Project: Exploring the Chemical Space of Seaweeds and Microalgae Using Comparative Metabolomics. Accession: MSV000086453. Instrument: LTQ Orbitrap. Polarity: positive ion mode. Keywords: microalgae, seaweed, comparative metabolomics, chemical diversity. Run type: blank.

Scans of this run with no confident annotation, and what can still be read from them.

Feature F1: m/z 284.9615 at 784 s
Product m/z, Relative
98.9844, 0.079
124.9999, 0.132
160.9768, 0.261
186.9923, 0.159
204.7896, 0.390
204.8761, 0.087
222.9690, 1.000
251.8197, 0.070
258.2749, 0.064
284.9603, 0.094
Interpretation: Ion formula C6H13Cl3O4P+; adduct and structure open. A better scan would help confirm this.

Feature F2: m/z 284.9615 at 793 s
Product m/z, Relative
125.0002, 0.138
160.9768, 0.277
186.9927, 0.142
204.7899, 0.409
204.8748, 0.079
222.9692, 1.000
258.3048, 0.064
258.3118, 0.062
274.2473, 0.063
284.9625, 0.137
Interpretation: Ion formula C6H13Cl3O4P+; adduct and structure open. A better scan would help confirm this.

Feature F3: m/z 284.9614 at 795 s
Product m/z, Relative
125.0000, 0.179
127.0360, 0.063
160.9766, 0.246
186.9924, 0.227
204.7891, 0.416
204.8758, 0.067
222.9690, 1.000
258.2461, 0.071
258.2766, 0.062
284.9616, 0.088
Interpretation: Ion formula C6H13Cl3O4P+; adduct and structure open. A better scan would help confirm this.
